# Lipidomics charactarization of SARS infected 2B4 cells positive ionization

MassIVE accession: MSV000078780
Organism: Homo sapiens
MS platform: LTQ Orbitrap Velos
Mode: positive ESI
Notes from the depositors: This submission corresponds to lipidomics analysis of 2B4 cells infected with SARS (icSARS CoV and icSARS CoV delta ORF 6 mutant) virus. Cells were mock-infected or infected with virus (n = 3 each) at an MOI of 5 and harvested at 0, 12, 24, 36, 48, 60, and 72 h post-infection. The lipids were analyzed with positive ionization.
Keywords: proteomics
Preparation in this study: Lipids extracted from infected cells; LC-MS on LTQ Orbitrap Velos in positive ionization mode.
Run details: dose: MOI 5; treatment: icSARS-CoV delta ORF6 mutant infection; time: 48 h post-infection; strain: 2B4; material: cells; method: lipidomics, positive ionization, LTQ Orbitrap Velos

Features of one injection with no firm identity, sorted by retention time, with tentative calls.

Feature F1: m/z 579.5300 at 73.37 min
{<570.9423, 106> <561.3670, 58> <453.2105, 51> <267.2185, 698> <266.3088, 86> <249.2971, 129> <240.2670, 53> <239.1767, 999>(C18H23+) <221.2389, 69> <165.1292, 57> <151.0725, 65> <137.0718, 138> <123.0804, 106>(C8H11O+)}
Annotation: Tentative composition C37H71O4+.

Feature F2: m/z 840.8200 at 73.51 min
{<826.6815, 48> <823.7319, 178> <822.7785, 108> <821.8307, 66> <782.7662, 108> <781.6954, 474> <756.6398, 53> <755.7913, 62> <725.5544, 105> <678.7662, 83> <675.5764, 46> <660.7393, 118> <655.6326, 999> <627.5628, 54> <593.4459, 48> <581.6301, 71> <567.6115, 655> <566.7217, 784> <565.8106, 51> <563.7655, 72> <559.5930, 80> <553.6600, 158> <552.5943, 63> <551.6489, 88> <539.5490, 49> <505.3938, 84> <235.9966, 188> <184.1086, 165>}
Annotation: Tentative composition C53H108NO5+. What was isolated is the M+2 isotope of that ion.

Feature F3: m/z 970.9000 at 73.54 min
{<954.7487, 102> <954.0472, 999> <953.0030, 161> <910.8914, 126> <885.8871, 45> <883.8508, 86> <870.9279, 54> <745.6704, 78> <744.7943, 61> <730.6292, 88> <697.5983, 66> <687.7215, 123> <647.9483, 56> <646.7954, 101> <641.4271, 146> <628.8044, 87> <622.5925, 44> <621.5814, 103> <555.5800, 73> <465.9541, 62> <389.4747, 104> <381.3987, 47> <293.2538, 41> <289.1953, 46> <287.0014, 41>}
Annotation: Tentative composition C63H118NO5+. What was isolated is the M+2 isotope of that ion.

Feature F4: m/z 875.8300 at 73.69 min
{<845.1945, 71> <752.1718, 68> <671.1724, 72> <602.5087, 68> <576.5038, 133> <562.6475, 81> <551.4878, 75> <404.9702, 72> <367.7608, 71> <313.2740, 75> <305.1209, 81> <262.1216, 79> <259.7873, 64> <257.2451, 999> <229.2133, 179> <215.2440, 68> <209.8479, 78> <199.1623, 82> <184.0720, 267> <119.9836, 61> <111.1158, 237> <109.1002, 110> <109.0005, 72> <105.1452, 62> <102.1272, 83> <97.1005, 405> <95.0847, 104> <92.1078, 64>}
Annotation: Small ions: 111.1158 C8H15+, 109.1002 C8H13+, 102.1272 C6H16N+, 97.1005 C7H13+, 95.0847 C7H11+.

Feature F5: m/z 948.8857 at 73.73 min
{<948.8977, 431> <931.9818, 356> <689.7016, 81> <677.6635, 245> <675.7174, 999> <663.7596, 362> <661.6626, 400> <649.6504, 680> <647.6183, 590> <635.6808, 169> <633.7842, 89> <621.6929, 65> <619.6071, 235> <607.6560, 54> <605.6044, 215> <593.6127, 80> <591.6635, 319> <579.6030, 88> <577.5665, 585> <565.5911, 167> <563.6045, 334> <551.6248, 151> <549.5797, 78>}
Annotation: Tentative composition C60H118NO6+.

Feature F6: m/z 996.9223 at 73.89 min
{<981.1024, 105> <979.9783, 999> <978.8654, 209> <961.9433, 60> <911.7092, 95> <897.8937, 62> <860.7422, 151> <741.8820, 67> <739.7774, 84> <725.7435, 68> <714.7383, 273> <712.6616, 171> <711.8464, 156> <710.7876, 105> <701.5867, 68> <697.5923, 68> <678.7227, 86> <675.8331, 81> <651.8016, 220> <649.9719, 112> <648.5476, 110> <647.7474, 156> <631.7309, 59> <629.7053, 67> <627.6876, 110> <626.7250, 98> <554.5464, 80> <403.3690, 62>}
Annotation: Tentative composition C65H122NO5+. This scan alone may not settle the call.

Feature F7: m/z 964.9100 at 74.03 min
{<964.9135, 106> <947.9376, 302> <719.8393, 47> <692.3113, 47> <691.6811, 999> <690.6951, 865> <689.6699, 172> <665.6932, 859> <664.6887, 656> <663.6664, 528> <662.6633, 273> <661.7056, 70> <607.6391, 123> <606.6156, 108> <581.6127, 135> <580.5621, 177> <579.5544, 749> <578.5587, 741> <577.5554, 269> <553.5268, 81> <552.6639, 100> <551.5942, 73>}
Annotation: Tentative composition C61H120NO6+. What was isolated is the M+2 isotope of that ion.

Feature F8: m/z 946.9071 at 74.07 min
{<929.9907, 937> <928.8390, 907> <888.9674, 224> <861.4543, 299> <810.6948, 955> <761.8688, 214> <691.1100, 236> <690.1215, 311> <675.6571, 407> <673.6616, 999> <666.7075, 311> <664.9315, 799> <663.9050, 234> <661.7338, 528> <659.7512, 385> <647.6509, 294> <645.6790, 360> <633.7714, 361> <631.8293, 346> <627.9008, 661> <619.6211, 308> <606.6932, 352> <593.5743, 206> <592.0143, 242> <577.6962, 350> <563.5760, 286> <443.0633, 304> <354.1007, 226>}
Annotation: Tentative composition C61H120NO5+. This scan alone may not settle the call.

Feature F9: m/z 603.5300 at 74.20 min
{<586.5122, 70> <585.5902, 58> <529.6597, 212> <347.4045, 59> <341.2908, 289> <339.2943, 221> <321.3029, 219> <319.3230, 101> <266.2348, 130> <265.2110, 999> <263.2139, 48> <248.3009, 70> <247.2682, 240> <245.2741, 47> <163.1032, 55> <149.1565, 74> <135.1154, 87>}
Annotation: Composition C39H71O4+; not identified further. This scan alone may not settle the call.

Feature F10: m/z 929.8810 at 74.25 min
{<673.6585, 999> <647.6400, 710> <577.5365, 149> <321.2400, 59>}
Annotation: Tentative composition C61H117O5+. This ion alone may not settle the call. Some main peaks are unassigned, so the spectrum may be mixed.

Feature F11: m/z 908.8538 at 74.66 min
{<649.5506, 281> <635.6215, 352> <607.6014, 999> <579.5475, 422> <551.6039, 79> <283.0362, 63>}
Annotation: Tentative composition C57H114NO6+. This scan alone may not settle the call.

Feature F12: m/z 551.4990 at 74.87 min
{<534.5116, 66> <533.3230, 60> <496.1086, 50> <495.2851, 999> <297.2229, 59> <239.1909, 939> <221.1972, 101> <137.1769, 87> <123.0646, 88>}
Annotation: Composition C35H67O4+; not identified further. This scan alone may not settle the call.

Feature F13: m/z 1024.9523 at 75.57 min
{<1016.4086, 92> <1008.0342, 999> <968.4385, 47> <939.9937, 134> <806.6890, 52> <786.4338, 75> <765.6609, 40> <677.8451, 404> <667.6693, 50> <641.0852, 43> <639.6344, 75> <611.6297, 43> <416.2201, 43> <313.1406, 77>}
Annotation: Tentative composition C67H126NO5+. This scan alone may not settle the call. Some main peaks are unassigned, so the spectrum may be mixed.

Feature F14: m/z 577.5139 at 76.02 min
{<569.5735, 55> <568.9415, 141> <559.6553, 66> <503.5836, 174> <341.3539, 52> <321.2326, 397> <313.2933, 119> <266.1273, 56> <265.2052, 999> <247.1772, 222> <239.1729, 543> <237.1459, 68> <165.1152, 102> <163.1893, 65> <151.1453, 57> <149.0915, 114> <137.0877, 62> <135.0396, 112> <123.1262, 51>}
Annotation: Tentative composition C37H69O4+. This scan alone may not settle the call.

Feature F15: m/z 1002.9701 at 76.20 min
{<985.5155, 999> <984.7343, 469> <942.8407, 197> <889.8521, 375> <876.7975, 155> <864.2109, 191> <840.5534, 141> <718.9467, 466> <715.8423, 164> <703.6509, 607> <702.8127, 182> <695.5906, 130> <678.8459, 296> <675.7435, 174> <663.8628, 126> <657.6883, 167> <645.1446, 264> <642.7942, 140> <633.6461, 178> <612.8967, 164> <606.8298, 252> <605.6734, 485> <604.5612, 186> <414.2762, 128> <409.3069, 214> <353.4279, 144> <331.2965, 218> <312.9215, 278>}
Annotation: Tentative composition C65H128NO5+. This scan alone may not settle the call.

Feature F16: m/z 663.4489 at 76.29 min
{<607.3874, 128>(C38H56O4P+ (loss of C4H8)) <551.3242, 521>(C34H48O4P+) <495.2614, 999>(C30H40O4P+) <439.1990, 181>(C26H32O4P+)}
Annotation: Likely Tris(2,4-di-tert-butylphenyl)phosphate, CC(C)(C)c1ccc(OP(=O)(Oc2ccc(C(C)(C)C)cc2C(C)(C)C)Oc2ccc(C(C)(C)C)cc2C(C)(C)C)c(C(C)(C)C)c1 or a close isomer (C42H63O4P, [M+H]+). Class: Organic phosphoric acids and derivatives. (p = 0.75).
Chance of each structure for C42H63O4P [M+H]+: Tris(2,4-di-tert-butylphenyl)phosphate, CC(C)(C)c1ccc(OP(=O)(Oc2ccc(C(C)(C)C)cc2C(C)(C)C)Oc2ccc(C(C)(C)C)cc2C(C)(C)C)c(C(C)(C)C)c1: 43%; tris(3,5-ditert-butylphenyl) phosphate, CC(C)(C)c1cc(OP(=O)(Oc2cc(C(C)(C)C)cc(C(C)(C)C)c2)Oc2cc(C(C)(C)C)cc(C(C)(C)C)c2)cc(C(C)(C)C)c1: 4%; other: 53%

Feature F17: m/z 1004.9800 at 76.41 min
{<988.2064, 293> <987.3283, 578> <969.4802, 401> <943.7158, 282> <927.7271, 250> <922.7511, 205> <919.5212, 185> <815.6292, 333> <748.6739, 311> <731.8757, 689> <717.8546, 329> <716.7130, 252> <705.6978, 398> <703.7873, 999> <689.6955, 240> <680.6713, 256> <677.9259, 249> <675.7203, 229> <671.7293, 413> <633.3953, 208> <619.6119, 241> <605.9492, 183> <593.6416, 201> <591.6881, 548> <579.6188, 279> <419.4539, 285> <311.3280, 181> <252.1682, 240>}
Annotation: Tentative composition C65H128NO5+. What was isolated is the M+2 isotope of that ion.

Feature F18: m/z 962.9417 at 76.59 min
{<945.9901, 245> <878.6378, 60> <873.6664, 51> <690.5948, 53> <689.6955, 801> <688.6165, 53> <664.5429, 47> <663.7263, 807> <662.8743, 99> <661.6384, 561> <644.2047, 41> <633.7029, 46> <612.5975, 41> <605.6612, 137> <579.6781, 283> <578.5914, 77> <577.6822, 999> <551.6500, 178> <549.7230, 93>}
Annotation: Tentative composition C62H124NO5+. This scan alone may not settle the call.

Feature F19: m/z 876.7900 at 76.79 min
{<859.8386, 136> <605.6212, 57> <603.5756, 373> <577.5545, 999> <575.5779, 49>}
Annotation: Composition C55H106NO6+; not identified further. This scan alone may not settle the call.
